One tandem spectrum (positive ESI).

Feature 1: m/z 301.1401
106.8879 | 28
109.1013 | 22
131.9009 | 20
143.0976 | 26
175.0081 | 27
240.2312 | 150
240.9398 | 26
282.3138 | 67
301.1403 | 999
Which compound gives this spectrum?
Ion formula C16H22NaO4+; adduct and structure open. This ion alone may not settle the call. Retention 66.8 min.

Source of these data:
Organism: Homo sapiens
MS platform: LTQ Orbitrap Velos
Sample metadata: material: primary lung fibroblasts; treatment: icMERS-CoV infection; time: 36 h; method: lipidomics LC-MS/MS, HSST3 column, positive mode
Title: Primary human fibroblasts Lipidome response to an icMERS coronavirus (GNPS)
